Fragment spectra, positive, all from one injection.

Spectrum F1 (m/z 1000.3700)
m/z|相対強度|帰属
75.0444|7|C3H7O2+
84.0449|2|
85.0285|2|
126.0552|22|C6H8NO2+
138.0552|63|C7H8NO2+
139.0587|2|
144.0656|7|C6H10NO3+
168.0656|32|C8H10NO3+
186.0764|28|C8H12NO4+
204.0870|100|C8H14NO5+
205.0899|9|
274.0913|2|
366.1408|15|C14H24NO10+
511.1689|2|
-> [M+H]+ of C38H65NO29; a weak lead is CC(=O)NC1C(OC2C(O)C(CO)OC(OC3C(CO)OC(O)C(O)C3O)C2O)OC(CO)C(O)C1OC1OC(C)C(OC2OC(CO)C(O)C(O)C2OC2OC(C)C(O)C(O)C2O)C(O)C1O or something close to it. Class: Organooxygen compounds. tR 0.4 min.

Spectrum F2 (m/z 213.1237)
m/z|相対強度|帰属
70.0656|100|C4H8N+
71.0688|4|
87.0443|3|
105.0337|2|
106.0370|2|
112.0282|3|
113.9639|3|
116.0708|28|C5H10NO2+ (C5H7NO lost)
126.0553|4|
149.0123|3|
150.0638|5|
152.0708|2|
194.0810|3|
213.1237|40|C10H17N2O3+ (precursor)
-> Likely Pro-Pro, O=C(O)C1CCCN1C(=O)C1CCCN1 or a close isomer (C10H16N2O3, [M+H]+). Class: Carboxylic acids and derivatives. tR 0.4 min.
Candidates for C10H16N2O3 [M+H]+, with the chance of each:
  Pro-Pro, O=C(O)C1CCCN1C(=O)C1CCCN1 (72%)
  other (28%)

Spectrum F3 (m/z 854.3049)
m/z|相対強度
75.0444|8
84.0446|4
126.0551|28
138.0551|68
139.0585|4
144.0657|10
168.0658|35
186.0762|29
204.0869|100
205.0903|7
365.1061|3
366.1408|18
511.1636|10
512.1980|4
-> Small ions: 168.0658 C8H10NO3+, 144.0657 C6H10NO3+, 138.0551 C7H8NO2+, 126.0551 C6H8NO2+, 75.0444 C3H7O2+. No formula scored well. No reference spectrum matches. tR 0.3 min.

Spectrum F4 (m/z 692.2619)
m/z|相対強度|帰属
60.0449|9|C2H6NO+
75.0444|4|C3H7O2+
84.0446|12|C4H6NO+
96.0445|4|
98.0602|4|C5H8NO+
126.0551|71|C6H8NO2+
127.0585|4|
138.0551|27|C7H8NO2+
144.0657|28|C6H10NO3+
168.0658|12|C8H10NO3+
186.0763|44|C8H12NO4+
204.0870|100|C8H14NO5+
205.0904|8|
366.1413|5|C14H24NO10+
-> [M+H]+ of C26H45NO20; a weak lead is alpha-Galp-(1->4)-[alpha-Fucp-(1->2)]-Galp-(1->4)-GlcpNAc, CC(=O)NC1C(O)OC(CO)C(OC2OC(CO)C(OC3OC(CO)C(O)C(O)C3O)C(O)C2OC2OC(C)C(O)C(O)C2O)C1O or something close to it. Class: Organooxygen compounds. tR 0.3 min.

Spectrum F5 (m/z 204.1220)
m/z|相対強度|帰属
70.0656|11|C4H8N+
84.0447|12|C4H6NO+
85.0287|26|C4H5O2+
97.0286|11|C5H5O2+
100.0758|100|C5H10NO+
126.0551|16|C6H8NO2+ (C3H10O2 lost)
126.0915|13|C7H12NO+ (C2H6O3 lost)
128.1071|13|C7H14NO+ (C2H4O3 lost)
138.0552|11|C7H8NO2+ (C2H10O2 lost)
140.1071|9|C8H14NO+ (CH2O2 + H2O lost)
145.0498|11|C6H9O4+ (C3H9N lost)
158.1178|67|C8H16NO2+ (CH2O2 lost)
186.1127|10|C9H16NO3+ (H2O lost)
204.1220|16|C9H18NO4+ (precursor)
-> Ion formula C9H18NO4+; adduct and structure open. A better scan would help confirm this. tR 0.4 min.

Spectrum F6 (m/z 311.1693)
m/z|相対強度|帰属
73.0288|88|C3H5O2+
85.1017|6|C6H13+
87.0444|6|C4H7O2+
89.0599|100|C4H9O2+
105.0335|6|C7H5O+
107.0706|5|C4H11O3+
125.0970|6|C8H13O+
133.0864|50|C6H13O3+
177.1129|8|C8H17O4+
239.1496|13|C10H23O6+ (C3H4O2 lost)
244.0941|7|
258.9365|6|
288.9265|12|
-> [M+H]+ of C13H26O8; a weak lead is O=COCCOCCOCCOCCOCCOCCO or something close to it. Class: Carboxylic acids and derivatives. tR 0.1 min.
Candidates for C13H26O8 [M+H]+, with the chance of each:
  O=COCCOCCOCCOCCOCCOCCO (41%)
  O=C(O)CCOCCOCCOCCOCCOCCO (3%)
  other (56%)

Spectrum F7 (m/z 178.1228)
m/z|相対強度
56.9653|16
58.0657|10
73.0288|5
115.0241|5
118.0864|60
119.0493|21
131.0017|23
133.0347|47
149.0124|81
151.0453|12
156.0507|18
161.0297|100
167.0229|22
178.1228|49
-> Ion formula probably C11H16NO+. Some main peaks are unassigned, so the spectrum may be mixed. tR 0.3 min.

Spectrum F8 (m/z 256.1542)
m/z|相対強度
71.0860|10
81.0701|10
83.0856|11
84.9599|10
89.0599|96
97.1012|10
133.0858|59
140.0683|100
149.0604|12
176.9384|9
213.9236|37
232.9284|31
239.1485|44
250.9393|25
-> Ion formula probably C13H22NO4+. Another ion of the same compound would help confirm this. Some main peaks are unassigned, so the spectrum may be mixed. tR 0.2 min.

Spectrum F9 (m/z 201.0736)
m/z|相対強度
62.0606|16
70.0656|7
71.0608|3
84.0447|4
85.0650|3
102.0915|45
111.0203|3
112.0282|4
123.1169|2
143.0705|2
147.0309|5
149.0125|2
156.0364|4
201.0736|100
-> Reads as inorganic or metal-containing ion. A better scan would help confirm this. tR 0.4 min.

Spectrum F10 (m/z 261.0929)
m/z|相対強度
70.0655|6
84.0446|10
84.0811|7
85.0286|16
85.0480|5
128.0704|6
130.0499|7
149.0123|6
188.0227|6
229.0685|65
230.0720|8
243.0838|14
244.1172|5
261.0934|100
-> Small ions: 85.0286 C4H5O2+. No formula scored well. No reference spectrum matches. tR 0.4 min.

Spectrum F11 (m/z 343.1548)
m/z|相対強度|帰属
85.0287|5|C4H5O2+
87.0443|6|C4H7O2+
89.0600|12|
90.9769|10|
91.0393|3|
105.0337|63|C7H5O+
106.0369|4|
133.0860|10|
145.0499|4|
163.0756|100|C10H11O2+
164.0790|12|
177.1128|1|
315.9902|2|
327.2002|5|
-> [M+H]+ of C20H22O5; best candidate, uncertain: Di(propylene glycol) dibenzoate, CC(COCC(C)OC(=O)c1ccccc1)OC(=O)c1ccccc1. Class: Benzene and substituted derivatives. tR 0.2 min.
Candidates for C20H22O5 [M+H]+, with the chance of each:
  Di(propylene glycol) dibenzoate, CC(COCC(C)OC(=O)c1ccccc1)OC(=O)c1ccccc1 (59%)
  2-(2-benzoyloxypropoxy)propyl benzoate, CC(COC(=O)c1ccccc1)OCC(C)OC(=O)c1ccccc1 (11%)
  3-(3-benzoyloxypropoxy)propyl benzoate, O=C(OCCCOCCCOC(=O)c1ccccc1)c1ccccc1 (10%)
  2-(1-benzoyloxypropan-2-yloxy)propyl benzoate, CC(COC(=O)c1ccccc1)OC(C)COC(=O)c1ccccc1 (9%)
  other (11%)

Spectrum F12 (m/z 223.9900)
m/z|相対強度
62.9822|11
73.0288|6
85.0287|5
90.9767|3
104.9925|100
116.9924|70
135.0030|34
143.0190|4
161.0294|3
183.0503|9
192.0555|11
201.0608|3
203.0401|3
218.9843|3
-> Reads as inorganic or metal-containing ion. A better scan would help confirm this. tR 0.2 min.

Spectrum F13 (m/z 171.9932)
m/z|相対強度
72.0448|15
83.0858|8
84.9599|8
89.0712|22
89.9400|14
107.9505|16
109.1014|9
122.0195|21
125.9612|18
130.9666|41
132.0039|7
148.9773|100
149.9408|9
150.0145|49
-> Reads as inorganic or metal-containing ion. tR 0.2 min.

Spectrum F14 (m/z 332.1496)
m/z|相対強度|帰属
57.0341|2|
73.0289|1|
75.0443|7|C3H7O2+
105.0336|6|C7H5O+
149.0600|100|C9H9O2+
150.0632|12|
166.9630|2|
216.9517|5|
218.9846|5|
234.9617|3|
244.9816|1|
-> [M+NH4]+ of C18H18O5; best candidate, uncertain: Diethylene glycol dibenzoate, O=C(OCCOCCOC(=O)c1ccccc1)c1ccccc1. Class: Benzene and substituted derivatives. tR 0.2 min.
Candidates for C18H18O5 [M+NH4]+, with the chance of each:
  Diethylene glycol dibenzoate, O=C(OCCOCCOC(=O)c1ccccc1)c1ccccc1 (69%)
  other (31%)

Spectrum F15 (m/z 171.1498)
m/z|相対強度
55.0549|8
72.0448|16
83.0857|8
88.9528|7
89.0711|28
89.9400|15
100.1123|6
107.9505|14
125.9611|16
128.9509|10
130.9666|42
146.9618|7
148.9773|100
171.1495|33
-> Ion formula probably C9H19N2O+. Some main peaks are unassigned, so the spectrum may be mixed. tR 0.1 min.

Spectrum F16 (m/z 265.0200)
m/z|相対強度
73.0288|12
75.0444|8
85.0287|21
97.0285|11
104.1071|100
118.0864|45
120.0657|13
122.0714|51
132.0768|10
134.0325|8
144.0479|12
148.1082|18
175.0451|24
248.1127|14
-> Reads as inorganic or metal-containing ion. A better scan would help confirm this. tR 0.3 min.

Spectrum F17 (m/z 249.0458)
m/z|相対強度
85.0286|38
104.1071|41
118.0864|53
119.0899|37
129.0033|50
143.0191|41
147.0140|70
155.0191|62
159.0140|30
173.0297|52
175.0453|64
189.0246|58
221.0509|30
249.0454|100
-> Neutral losses: CO to 221.0509, C2H4O2 to 189.0246, C2H2O3 to 175.0453. No formula scored well. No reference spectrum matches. tR 0.3 min.

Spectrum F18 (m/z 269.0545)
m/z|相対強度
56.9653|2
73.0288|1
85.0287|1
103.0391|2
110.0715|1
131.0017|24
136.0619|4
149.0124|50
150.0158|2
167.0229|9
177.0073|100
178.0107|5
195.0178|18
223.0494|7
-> Reads as metal adduct ion. tR 0.3 min.

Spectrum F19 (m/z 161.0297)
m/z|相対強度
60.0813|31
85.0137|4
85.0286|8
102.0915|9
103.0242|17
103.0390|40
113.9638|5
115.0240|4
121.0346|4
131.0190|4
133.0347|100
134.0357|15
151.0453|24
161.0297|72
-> Reads as magnesium adduct ion (MgC4H9O5+). tR 0.2 min.

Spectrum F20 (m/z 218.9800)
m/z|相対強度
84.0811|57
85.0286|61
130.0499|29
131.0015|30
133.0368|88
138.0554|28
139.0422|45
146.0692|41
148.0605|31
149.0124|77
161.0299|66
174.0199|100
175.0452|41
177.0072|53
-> Reads as inorganic or metal-containing ion. A better scan would help confirm this. tR 0.3 min.

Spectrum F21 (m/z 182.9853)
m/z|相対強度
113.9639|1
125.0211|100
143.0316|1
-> Reads as iron adduct ion (FeC5H7N2O2+). A better scan would help confirm this. tR 0.3 min.

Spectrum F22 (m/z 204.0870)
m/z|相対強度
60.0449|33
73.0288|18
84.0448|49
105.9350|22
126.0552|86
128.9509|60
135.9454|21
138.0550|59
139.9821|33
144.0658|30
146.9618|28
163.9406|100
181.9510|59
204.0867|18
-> Ion formula C8H14NO5+; adduct and structure open. Some main peaks are unassigned, so the spectrum may be mixed. tR 0.1 min.

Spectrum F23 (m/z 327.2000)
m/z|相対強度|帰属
73.0288|16|C3H5O2+
87.0442|10|C4H7O2+
89.0599|100|C4H9O2+
98.9845|4|
133.0861|54|C6H13O3+
177.1124|11|C8H17O4+
239.1485|3|
240.9534|8|
258.9636|22|
276.9707|2|
283.1748|18|C12H27O7+ (C2H4O lost)
286.9567|7|
304.9701|7|
327.1985|7|C14H31O8+ (precursor)
-> [M+H]+ of C14H30O8; best candidate, uncertain: heptaethylene glycol, OCCOCCOCCOCCOCCOCCOCCO. Class: Organooxygen compounds. tR 0.2 min.
Candidates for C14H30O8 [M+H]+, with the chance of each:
  heptaethylene glycol, OCCOCCOCCOCCOCCOCCOCCO (58%)
  other (42%)

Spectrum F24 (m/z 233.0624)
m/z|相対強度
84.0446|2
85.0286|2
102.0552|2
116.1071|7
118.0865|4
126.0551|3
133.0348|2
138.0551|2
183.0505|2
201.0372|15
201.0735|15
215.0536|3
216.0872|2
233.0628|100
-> Ion formula C7H14NaO7+; adduct and structure open. A better scan would help confirm this. tR 0.3 min.

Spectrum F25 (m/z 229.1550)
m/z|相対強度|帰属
58.0657|1|C3H8N+
60.0813|3|C3H10N+
70.0656|6|C4H8N+
100.0758|2|C5H10NO+
124.0759|2|C7H10NO+
135.0234|2|
142.0865|14|C7H12NO2+ (C4H9NO lost)
154.9821|3|
155.0296|2|
173.0393|2|
199.0083|4|
209.0604|11|
211.0087|1|
229.1551|100|C11H21N2O3+ (precursor)
-> Ion C11H21N2O3+, likely [M+H]+ of C11H20N2O3; structure open. A better scan would help confirm this. tR 0.4 min.

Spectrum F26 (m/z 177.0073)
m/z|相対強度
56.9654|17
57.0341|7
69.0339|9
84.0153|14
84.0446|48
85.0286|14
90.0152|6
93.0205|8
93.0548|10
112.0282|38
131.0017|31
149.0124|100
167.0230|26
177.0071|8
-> Reads as metal adduct ion. tR 0.4 min.

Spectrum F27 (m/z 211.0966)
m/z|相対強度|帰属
87.0444|3|
89.0600|2|
95.0494|2|
95.0857|1|
105.0337|64|C7H5O+
106.0370|5|
146.0297|2|
147.0253|1|
149.0600|100|C9H9O2+ (C2H6O2 lost)
150.0634|12|
175.0967|1|
195.1233|2|
-> [M+H]+ of C11H14O4; a weak lead is 2-(2-Hydroxyethoxy)ethyl benzoate, O=C(OCCOCCO)c1ccccc1 or something close to it. Class: Benzene and substituted derivatives. tR 0.2 min.
Candidates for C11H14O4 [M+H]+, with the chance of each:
  2-(2-Hydroxyethoxy)ethyl benzoate, O=C(OCCOCCO)c1ccccc1 (44%)
  other (56%)

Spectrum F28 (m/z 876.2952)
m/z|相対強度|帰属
75.0446|12|C3H7O2+
126.0549|30|C6H8NO2+
138.0551|83|C7H8NO2+
168.0664|33|C8H10NO3+
186.0762|28|C8H12NO4+
192.0246|27|
203.0528|41|C6H12NaO6+
204.0867|60|C8H14NO5+
208.0589|18|C8H11NNaO4+
251.0504|23|
365.1056|100|C12H22NaO11+
388.1220|66|C14H23NNaO10+
406.1317|29|C14H25NNaO11+
413.1022|45|
-> Ion C32H55NNaO25+, likely [M+Na]+ of C32H55NO25; structure open. Class: Organooxygen compounds. tR 0.3 min.
Candidates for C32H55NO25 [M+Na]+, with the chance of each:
  Lacto-N-fucopentaose V, CC(=O)NC1C(OC2C(O)C(CO)OC(OC(C(O)CO)C(OC3OC(C)C(O)C(O)C3O)C(O)C=O)C2O)OC(CO)C(O)C1OC1OC(CO)C(O)C(O)C1O (7%)
  CC(=O)NC1C(OC2C(O)C(CO)OC(OC3C(CO)OC(OC4OC(C)C(O)C(O)C4O)C(O)C3O)C2O)OC(CO)C(O)C1OC1OC(CO)C(O)C(O)C1O (4%)
  CC(=O)NC1C(OC2C(O)C(CO)OC(OC3C(CO)OC(O)C(O)C3OC3OC(C)C(O)C(O)C3O)C2O)OC(CO)C(O)C1OC1OC(CO)C(O)C(O)C1O (4%)
  Lacto-N-fucopentaose-2, CC(=O)NC1C(OC2C(O)C(CO)OC(OC(C(O)CO)C(O)C(O)C=O)C2O)OC(CO)C(OC2OC(C)C(O)C(O)C2O)C1OC1OC(CO)C(O)C(O)C1O (4%)
  other (81%)

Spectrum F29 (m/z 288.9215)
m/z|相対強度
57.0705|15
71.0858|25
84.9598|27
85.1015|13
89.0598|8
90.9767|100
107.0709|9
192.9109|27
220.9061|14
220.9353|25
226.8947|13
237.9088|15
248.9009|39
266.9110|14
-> Reads as inorganic or metal-containing ion. tR 0.1 min.

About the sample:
Organism or sample type: Homo sapiens
Mass spectrometer: Q Exactive
Study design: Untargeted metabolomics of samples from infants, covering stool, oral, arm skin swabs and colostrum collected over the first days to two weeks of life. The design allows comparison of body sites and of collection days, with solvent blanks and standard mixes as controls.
Extract: ethanol-water (9:1)
Method: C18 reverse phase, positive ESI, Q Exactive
Material: feces
Time: day 6
Tags: SEED, untargeted metabolomics, fecal
Repository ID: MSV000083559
